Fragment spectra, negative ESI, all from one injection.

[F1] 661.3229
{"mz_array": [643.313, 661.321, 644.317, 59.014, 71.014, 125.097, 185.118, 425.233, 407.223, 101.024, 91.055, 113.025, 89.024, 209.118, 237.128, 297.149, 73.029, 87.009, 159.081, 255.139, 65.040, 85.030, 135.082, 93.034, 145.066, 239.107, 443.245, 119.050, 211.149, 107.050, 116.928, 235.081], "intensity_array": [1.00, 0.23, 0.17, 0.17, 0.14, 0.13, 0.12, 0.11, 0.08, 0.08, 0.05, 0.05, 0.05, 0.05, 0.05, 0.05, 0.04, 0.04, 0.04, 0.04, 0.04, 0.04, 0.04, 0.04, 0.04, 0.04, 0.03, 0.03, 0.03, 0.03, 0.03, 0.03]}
Losses from the precursor: H2O to 643.313. Tentative composition C35H49O12-. CE 27.5.

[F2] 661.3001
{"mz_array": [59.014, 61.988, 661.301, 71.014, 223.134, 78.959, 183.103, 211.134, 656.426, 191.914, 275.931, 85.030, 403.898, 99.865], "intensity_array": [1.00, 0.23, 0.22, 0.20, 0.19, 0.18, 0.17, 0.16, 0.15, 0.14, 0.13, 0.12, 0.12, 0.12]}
Low-mass fragments fit 85.030 C4H5O2-, 71.014 C3H3O2-, 59.014 C2H3O2-. CE 27.5.

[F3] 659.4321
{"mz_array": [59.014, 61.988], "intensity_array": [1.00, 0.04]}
Tentative composition C42H59O6-. CE 27.5.

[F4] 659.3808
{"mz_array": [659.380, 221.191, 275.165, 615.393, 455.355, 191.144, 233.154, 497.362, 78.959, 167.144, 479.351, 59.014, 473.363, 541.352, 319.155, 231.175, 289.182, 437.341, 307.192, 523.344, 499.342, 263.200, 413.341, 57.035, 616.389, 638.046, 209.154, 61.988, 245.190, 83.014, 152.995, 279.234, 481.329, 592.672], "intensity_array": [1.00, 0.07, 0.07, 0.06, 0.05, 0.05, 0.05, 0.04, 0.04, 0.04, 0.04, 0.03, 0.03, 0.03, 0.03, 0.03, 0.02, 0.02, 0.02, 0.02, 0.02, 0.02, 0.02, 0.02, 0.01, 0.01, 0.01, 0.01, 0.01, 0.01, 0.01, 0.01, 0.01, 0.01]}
Losses from the precursor: CO2 to 615.393. Tentative composition C37H55O10-. CE 27.5.

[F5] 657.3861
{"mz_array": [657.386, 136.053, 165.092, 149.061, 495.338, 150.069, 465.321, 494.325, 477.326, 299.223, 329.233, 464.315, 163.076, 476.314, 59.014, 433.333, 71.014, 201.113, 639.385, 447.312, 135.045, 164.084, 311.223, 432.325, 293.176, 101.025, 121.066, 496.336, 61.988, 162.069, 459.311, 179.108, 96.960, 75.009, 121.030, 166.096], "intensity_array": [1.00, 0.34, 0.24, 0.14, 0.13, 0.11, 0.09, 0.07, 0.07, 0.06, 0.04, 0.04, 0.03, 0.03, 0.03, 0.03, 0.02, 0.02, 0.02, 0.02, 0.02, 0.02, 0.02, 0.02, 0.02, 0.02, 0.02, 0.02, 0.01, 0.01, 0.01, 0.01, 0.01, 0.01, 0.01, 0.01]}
Low-mass fragments fit 121.066 C8H9O-, 101.025 C4H5O3-, 71.014 C3H3O2-, 59.014 C2H3O2-. CE 27.5.

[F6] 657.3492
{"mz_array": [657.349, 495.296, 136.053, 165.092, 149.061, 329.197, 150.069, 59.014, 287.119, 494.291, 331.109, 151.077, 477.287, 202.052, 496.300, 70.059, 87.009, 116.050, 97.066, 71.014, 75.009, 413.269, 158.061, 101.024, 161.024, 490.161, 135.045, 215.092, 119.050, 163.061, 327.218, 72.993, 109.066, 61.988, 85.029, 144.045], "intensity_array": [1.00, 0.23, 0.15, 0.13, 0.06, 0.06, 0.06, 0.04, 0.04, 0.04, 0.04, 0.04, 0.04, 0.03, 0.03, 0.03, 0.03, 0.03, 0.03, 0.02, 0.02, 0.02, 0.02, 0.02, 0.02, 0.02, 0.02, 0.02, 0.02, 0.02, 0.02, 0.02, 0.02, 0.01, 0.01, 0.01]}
Losses from the precursor: C6H12O6 to 477.287. Likely formula C33H54O13 ([M-H]-, ion C33H53O13-). CE 27.5.

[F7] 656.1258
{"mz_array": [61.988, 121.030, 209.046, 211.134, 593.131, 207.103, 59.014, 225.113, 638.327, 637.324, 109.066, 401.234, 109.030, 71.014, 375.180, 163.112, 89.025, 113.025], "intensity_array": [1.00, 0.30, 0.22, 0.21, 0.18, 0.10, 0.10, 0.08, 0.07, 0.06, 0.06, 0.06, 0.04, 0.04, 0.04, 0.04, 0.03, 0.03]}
Low-mass fragments fit 109.066 C7H9O-, 59.014 C2H3O2-. CE 27.5.

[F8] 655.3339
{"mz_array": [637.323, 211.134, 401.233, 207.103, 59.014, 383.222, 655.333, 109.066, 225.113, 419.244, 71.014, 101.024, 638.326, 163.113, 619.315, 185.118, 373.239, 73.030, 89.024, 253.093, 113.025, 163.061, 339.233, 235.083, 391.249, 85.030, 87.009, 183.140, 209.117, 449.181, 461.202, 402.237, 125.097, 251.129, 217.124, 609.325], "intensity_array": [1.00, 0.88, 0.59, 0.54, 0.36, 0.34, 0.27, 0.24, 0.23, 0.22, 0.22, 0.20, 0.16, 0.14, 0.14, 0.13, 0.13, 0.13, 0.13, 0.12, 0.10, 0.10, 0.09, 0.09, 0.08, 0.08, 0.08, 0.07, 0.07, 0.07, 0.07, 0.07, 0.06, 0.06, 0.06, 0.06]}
Losses from the precursor: 2 H2O to 619.315. Tentative composition C33H51O13-. CE 27.5.

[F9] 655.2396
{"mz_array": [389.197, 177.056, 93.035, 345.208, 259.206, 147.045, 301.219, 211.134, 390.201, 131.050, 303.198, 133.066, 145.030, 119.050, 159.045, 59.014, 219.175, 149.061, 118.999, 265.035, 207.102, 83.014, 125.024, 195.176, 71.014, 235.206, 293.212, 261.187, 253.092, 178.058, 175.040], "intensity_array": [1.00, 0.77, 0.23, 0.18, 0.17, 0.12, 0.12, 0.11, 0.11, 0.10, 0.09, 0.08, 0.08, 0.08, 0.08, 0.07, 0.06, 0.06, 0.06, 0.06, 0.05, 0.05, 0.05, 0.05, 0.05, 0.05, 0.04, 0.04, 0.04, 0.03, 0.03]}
Tentative composition C34H39O13-. CE 27.5.

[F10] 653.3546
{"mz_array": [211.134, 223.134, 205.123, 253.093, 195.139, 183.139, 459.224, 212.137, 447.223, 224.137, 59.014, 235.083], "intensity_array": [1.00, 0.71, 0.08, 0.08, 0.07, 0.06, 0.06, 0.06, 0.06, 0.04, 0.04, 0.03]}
Likely formula C34H54O12 ([M-H]-, ion C34H53O12-). CE 27.5.

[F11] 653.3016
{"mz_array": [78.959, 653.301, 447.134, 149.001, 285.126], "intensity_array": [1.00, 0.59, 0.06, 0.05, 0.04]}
Tentative composition C33H51O9P2-. CE 27.5.

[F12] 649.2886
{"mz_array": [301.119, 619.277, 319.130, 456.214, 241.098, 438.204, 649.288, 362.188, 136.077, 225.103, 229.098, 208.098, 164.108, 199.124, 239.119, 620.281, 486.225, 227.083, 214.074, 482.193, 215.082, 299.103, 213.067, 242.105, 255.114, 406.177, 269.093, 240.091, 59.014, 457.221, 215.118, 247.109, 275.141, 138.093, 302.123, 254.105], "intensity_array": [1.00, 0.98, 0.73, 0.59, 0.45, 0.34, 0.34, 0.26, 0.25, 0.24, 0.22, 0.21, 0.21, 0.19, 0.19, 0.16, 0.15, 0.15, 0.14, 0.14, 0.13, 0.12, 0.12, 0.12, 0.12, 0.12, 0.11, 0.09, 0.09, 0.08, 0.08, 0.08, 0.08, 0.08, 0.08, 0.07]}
Low-mass fragments fit 138.093 C8H12NO-, 136.077 C8H10NO-, 59.014 C2H3O2-. CE 27.5.

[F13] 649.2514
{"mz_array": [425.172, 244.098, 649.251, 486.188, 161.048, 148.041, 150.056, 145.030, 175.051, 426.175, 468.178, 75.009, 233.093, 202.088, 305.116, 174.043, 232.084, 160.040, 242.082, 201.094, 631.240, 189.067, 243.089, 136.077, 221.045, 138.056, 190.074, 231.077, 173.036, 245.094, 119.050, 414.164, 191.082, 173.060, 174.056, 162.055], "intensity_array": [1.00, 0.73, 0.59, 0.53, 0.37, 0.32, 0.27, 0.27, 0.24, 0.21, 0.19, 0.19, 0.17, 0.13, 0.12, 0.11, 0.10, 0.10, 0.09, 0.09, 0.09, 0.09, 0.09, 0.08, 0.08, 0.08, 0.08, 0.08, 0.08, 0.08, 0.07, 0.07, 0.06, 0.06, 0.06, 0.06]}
Low-mass fragments fit 174.043 C7H4N5O-, 150.056 C8H8NO2-, 148.041 C8H6NO2-, 136.077 C8H10NO-, 75.009 C2H3O3-. Ranked ion formulas (unconfirmed): C35H31F2N8O3- (score 0.54, explains 100%); C26H34FN10O9- (score 0.46, explains 100%). The first would be C35H32F2N8O3 as [M-H]-. CE 27.5.

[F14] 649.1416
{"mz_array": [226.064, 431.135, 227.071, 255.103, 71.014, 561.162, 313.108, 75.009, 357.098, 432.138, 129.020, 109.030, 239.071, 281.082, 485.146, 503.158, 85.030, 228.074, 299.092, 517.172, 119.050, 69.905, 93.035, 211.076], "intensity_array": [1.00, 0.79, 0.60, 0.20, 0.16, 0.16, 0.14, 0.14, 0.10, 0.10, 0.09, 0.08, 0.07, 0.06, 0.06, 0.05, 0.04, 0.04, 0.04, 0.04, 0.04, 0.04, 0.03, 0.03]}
Low-mass fragments fit 129.020 C5H5O4-, 109.030 C6H5O2-, 75.009 C2H3O3-, 71.014 C3H3O2-. CE 27.5.

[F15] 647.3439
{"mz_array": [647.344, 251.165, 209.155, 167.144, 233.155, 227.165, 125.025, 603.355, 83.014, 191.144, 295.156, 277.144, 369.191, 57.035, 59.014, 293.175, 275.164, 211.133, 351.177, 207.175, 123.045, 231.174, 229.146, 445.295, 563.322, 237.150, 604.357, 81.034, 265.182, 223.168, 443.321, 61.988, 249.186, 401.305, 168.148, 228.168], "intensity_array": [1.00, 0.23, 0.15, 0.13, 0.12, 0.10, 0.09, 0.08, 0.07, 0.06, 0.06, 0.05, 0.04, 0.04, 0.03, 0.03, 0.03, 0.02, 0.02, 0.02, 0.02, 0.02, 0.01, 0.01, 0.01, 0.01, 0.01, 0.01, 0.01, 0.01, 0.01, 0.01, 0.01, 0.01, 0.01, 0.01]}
Losses from the precursor: CO2 to 603.355. Low-mass fragments fit 125.025 C6H5O3-, 123.045 C7H7O2-, 83.014 C4H3O2-, 59.014 C2H3O2-, 57.035 C3H5O-. CE 27.5.

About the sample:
Study organism: Nephrolepis auriculata
Instrument: Q Exactive
Dataset: Reference metabolome of Nephrolepis auriculata, several tissues, redundant spectra removed
